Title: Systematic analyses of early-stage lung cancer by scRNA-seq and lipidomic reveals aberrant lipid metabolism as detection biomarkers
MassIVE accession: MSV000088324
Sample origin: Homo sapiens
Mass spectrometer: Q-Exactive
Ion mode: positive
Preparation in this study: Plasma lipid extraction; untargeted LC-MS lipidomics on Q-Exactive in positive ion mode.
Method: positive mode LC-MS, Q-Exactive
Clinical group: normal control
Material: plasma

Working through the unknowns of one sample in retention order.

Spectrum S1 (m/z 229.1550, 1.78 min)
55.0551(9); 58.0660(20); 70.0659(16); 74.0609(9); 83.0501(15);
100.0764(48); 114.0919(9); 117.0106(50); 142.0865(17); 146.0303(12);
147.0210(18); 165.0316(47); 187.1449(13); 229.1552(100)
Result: Tentative composition C11H21N2O3+.
Peak assignments: 229.1552 = C11H21N2O3+ precursor; 187.1449 = C9H19N2O2+; 142.0865 = C7H12NO2+; 114.0919 = C6H12NO+; 100.0764 = C5H10NO+; 83.0501 = C5H7O+; 74.0609 = C3H8NO+; 70.0659 = C4H8N+; 58.0660 = C3H8N+; 55.0551 = C4H7+

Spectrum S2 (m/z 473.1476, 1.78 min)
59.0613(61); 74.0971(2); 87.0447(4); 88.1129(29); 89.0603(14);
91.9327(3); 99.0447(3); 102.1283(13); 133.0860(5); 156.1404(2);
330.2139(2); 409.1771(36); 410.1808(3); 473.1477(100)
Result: Small ions: 102.1283 C6H16N+, 89.0603 C4H9O2+, 88.1129 C5H14N+, 87.0447 C4H7O2+, 59.0613 C2H7N2+. Possible markers: 89.0603 (polyethylene glycol unit). Formula: undetermined. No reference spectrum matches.

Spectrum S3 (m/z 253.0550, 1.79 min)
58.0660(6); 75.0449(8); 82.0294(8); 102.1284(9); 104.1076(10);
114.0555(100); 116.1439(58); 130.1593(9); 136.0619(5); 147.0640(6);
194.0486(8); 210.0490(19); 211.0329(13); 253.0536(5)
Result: Tentative composition C7H10N4NaO5+. This ion alone may not settle the call.
Peak assignments: 253.0536 = C7H10N4NaO5+ precursor; 211.0329 = C6H8N2NaO5+; 210.0490 = C6H9N3NaO4+; 147.0640 = C5H8N4Na+; 136.0619 = C4H10NO4+; 114.0555 = C5H8NO2+; 82.0294 = C4H4NO+; 75.0449 = C3H7O2+; 58.0660 = C3H8N+

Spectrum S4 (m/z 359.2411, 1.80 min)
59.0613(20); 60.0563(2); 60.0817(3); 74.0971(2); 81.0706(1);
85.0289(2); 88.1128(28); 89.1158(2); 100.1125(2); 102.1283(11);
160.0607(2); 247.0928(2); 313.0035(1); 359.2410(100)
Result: Composition C17H36NaO6+; not identified further. This ion alone may not settle the call.

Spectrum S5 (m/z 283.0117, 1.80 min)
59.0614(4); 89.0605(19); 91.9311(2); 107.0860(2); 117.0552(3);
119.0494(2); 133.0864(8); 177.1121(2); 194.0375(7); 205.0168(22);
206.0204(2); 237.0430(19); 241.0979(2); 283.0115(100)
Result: Small ions: 117.0552 C5H9O3+, 89.0605 C4H9O2+, 59.0614 C2H7N2+. Possible markers: 89.0605 (polyethylene glycol unit). Formula: undetermined. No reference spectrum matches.

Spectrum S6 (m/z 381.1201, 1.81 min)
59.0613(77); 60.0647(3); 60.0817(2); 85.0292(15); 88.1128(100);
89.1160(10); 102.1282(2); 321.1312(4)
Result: Small ions: 88.1128 C5H14N+, 85.0292 C4H5O2+, 59.0613 C2H7N2+. Possible markers: 85.0292 (the acylcarnitine marker). Ranked ion formulas (unconfirmed): C19H17N4O5+ (score 0.16, explains 80%). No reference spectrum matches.

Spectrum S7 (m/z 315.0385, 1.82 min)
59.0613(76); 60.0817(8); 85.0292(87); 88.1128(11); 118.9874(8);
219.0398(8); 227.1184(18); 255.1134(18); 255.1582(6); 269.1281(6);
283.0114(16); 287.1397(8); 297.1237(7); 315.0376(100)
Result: Tentative composition C7H18NaO8P2+. A better scan would help confirm this.

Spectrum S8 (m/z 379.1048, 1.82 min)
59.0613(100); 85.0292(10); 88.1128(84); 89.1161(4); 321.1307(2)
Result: Small ions: 88.1128 C5H14N+, 85.0292 C4H5O2+, 59.0613 C2H7N2+. Ranked ion formulas (unconfirmed): C19H15N4O5+ (score 0.14, explains 83%). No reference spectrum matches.

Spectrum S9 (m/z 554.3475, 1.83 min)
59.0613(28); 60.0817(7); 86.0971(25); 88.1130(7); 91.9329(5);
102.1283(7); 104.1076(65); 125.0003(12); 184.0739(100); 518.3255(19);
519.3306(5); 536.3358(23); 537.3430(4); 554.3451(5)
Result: A weak lead: PC 18:0;O, C26H52NO9P, [M+H]+.
Peak assignments: 554.3451 = C26H53NO9P+ precursor; 536.3358 = C26H51NO8P+; 518.3255 = C26H49NO7P+; 125.0003 = C2H6O4P+; 104.1076 = C5H14NO+; 102.1283 = C6H16N+; 88.1130 = C5H14N+; 86.0971 = C5H12N+; 60.0817 = C3H10N+

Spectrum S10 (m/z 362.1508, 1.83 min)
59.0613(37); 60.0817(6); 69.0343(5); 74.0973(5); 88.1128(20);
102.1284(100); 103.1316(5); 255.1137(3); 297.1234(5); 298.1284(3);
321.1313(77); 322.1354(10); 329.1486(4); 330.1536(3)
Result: Likely Levofloxacin, CC1COc2c(N3CCN(C)CC3)c(F)cc3c(=O)c(C(=O)O)cn1c23 (C18H20FN3O4, [M+H]+). Likely class: Quinolines and derivatives. A better scan would help confirm this.
Chance of each structure for C18H20FN3O4 [M+H]+: Levofloxacin, CC1COc2c(N3CCN(C)CC3)c(F)cc3c(=O)c(C(=O)O)cn1c23, p=71%; COc1c(N2CCNCC2)c(F)cc2c(=O)c(C(=O)O)cn(C3CC3)c12, p=3%; CC1COc2c(F)c(N3CCN(C)CC3)cc3c(=O)c(C(=O)O)cn1c23, p=3%; CC1C(C(=O)O)Oc2c(N3CCN(C)CC3)c(F)cc3c(=O)ccn1c23, p=3%; none of these, p=20%
Peak assignments: 297.1234 = C17H17N2O3+; 102.1284 = C6H16N+; 88.1128 = C5H14N+; 74.0973 = C4H12N+; 69.0343 = C4H5O+; 60.0817 = C3H10N+; 59.0613 = C2H7N2+

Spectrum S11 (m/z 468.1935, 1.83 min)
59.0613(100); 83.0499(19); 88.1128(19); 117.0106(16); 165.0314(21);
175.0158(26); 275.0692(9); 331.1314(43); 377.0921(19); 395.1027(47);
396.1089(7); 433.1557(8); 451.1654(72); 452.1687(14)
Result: Small ions: 88.1128 C5H14N+, 59.0613 C2H7N2+. Ranked ion formulas (unconfirmed): C20H30N5O6S+ (score 0.11, explains 92%). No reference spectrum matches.

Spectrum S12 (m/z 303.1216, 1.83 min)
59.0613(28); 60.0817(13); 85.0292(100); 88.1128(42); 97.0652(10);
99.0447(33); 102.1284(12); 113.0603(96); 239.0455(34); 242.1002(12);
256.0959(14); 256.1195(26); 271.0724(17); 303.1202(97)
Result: Tentative composition C15H20NaO5+. This ion alone may not settle the call.
Peak assignments: 303.1202 = C15H20NaO5+ precursor; 113.0603 = C6H9O2+; 99.0447 = C5H7O2+; 97.0652 = C6H9O+; 85.0292 = C4H5O2+

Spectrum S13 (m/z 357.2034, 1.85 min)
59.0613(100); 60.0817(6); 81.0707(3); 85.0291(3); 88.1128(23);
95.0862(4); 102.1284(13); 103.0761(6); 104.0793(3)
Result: Small ions: 102.1284 C6H16N+, 88.1128 C5H14N+, 60.0817 C3H10N+, 59.0613 C2H7N2+. Ranked ion formulas (unconfirmed): C17H29N2O6+ (score 0.11, explains 90%). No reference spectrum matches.

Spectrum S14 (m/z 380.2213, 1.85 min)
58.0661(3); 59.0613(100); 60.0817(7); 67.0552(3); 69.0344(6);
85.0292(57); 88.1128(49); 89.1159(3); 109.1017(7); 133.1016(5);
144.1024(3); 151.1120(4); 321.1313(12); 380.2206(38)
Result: Small ions: 133.1016 C10H13+, 109.1017 C8H13+, 88.1128 C5H14N+, 85.0292 C4H5O2+, 69.0344 C4H5O+, 60.0817 C3H10N+, 59.0613 C2H7N2+. Possible markers: 85.0292 (the acylcarnitine marker). Ranked ion formulas (unconfirmed): C16H34N3O5S+ (score 0.10, explains 88%). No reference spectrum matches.

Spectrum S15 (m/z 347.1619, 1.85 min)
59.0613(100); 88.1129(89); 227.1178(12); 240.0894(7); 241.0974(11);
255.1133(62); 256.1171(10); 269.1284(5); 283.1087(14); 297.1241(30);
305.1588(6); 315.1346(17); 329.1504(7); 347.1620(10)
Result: Tentative composition C18H23N2O5+. The call may need more than this one scan.
Peak assignments: 347.1620 = C18H23N2O5+ precursor; 329.1504 = C18H21N2O4+; 315.1346 = C17H19N2O4+; 297.1241 = C17H17N2O3+; 283.1087 = C16H15N2O3+; 269.1284 = C16H17N2O2+; 255.1133 = C15H15N2O2+; 241.0974 = C14H13N2O2+; 240.0894 = C11H14NO5+; 227.1178 = C14H15N2O+; 88.1129 = C5H14N+; 59.0613 = C2H7N2+

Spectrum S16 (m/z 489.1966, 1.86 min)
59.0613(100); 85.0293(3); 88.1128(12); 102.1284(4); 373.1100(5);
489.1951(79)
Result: Composition C20H34NaO12+; not identified further. This ion alone may not settle the call. Some main peaks are unassigned, so the spectrum may be mixed.

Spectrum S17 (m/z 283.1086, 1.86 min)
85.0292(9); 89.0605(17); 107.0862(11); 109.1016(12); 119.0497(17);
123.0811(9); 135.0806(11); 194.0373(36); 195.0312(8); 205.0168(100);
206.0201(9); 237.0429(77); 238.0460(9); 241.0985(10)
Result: Ion C16H15N2O3+, likely [M+H]+ of C16H14N2O3; structure open. A better scan would help confirm this.
Peak assignments: 241.0985 = C14H13N2O2+; 135.0806 = C9H11O+; 123.0811 = C8H11O+; 119.0497 = C8H7O+; 107.0862 = C8H11+; 85.0292 = C4H5O2+

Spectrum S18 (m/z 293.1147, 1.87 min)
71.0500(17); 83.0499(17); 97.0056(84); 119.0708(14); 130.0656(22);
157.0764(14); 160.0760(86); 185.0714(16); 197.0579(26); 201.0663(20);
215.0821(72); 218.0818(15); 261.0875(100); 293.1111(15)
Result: Reads as calcium adduct ion (CaC11H22N2O3Na+).

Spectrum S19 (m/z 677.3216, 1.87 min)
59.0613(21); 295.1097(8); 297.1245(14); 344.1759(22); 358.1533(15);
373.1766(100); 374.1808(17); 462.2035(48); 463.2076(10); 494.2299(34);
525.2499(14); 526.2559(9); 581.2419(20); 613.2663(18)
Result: Tentative composition C36H45N4O9+.
Peak assignments: 613.2663 = C34H37N4O7+; 581.2419 = C33H33N4O6+; 494.2299 = C27H32N3O6+; 462.2035 = C26H28N3O5+; 358.1533 = C16H24NO8+; 344.1759 = C22H22N3O+; 297.1245 = C17H17N2O3+; 295.1097 = C17H15N2O3+; 59.0613 = C2H7N2+

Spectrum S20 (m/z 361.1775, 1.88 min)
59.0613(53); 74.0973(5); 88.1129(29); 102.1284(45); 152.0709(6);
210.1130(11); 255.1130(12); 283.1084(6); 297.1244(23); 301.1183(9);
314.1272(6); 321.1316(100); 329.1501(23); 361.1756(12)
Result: Composition C22H26NaO3+; not identified further. This ion alone may not settle the call. Some main peaks are unassigned, so the spectrum may be mixed.

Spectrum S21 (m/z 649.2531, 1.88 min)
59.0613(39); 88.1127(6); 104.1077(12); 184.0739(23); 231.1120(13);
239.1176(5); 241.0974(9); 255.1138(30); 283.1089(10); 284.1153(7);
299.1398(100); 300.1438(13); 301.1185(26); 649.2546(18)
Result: Small ions: 104.1077 C5H14NO+, 88.1127 C5H14N+, 59.0613 C2H7N2+. Formula: undetermined. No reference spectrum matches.

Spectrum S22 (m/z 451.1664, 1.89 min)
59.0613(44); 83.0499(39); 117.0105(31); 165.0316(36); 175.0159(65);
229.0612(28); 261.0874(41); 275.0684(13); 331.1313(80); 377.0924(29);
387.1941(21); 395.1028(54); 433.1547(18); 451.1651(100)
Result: Tentative composition C19H33O8P2+.
Peak assignments: 451.1651 = C19H33O8P2+ precursor; 433.1547 = C19H31O7P2+; 395.1028 = C15H25O8P2+; 377.0924 = C15H23O7P2+; 175.0159 = C6H8O4P+; 165.0316 = C5H10O4P+; 83.0499 = C5H7O+

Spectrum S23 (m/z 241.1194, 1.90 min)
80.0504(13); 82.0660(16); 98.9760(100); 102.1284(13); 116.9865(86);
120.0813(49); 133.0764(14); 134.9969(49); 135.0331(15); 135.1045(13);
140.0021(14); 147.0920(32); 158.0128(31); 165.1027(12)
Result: Reads as calcium adduct ion (CaC5H21N4O4+).

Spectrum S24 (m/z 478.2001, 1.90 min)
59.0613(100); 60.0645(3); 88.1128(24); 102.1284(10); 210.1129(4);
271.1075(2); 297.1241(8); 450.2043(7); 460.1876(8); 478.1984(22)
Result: Tentative composition C26H28N3O6+. A better scan would help confirm this.
Peak assignments: 478.1984 = C26H28N3O6+ precursor; 460.1876 = C26H26N3O5+; 450.2043 = C25H28N3O5+; 297.1241 = C17H17N2O3+; 102.1284 = C6H16N+; 88.1128 = C5H14N+; 59.0613 = C2H7N2+

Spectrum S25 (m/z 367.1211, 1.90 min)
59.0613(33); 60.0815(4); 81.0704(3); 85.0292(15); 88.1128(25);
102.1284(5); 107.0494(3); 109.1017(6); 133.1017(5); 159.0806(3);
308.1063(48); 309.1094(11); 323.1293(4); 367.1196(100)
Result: Small ions: 133.1017 C10H13+, 109.1017 C8H13+, 102.1284 C6H16N+, 88.1128 C5H14N+, 85.0292 C4H5O2+, 81.0704 C6H9+, 60.0815 C3H10N+, 59.0613 C2H7N2+. Possible markers: 85.0292 (the acylcarnitine marker). Formula: undetermined. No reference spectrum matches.

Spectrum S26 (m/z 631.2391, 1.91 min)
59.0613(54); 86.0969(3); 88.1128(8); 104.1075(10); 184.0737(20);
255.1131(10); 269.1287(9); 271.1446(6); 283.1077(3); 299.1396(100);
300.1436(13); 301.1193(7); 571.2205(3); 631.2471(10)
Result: Tentative composition C33H35N4O9+. Likely class: Tetrapyrroles and derivatives.
Peak assignments: 631.2471 = C33H35N4O9+ precursor; 301.1193 = C16H17N2O4+; 299.1396 = C17H19N2O3+; 271.1446 = C16H19N2O2+; 269.1287 = C16H17N2O2+; 255.1131 = C15H15N2O2+; 104.1075 = C5H14NO+; 88.1128 = C5H14N+; 59.0613 = C2H7N2+

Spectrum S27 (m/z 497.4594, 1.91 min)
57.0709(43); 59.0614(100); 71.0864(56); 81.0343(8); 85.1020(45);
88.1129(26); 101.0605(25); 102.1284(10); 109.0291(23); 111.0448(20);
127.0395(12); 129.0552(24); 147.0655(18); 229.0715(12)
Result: Composition C31H61O4+; not identified further. Likely class: Fatty Acyls. A better scan would help confirm this.
Peak assignments: 147.0655 = C6H11O4+; 129.0552 = C6H9O3+; 127.0395 = C6H7O3+; 111.0448 = C6H7O2+; 109.0291 = C6H5O2+; 101.0605 = C5H9O2+; 85.1020 = C6H13+; 81.0343 = C5H5O+; 71.0864 = C5H11+; 57.0709 = C4H9+

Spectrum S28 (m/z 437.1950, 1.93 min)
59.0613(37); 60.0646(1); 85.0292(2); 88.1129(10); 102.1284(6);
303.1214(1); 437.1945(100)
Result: Small ions: 102.1284 C6H16N+, 88.1129 C5H14N+, 85.0292 C4H5O2+, 59.0613 C2H7N2+. Formula: undetermined. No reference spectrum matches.

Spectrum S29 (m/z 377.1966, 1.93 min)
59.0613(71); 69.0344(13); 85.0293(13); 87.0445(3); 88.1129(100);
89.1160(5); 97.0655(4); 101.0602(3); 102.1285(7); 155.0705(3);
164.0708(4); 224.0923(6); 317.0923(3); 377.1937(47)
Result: Tentative composition C21H29O6+. The call may need more than this one scan. Some main peaks are unassigned, so the spectrum may be mixed.
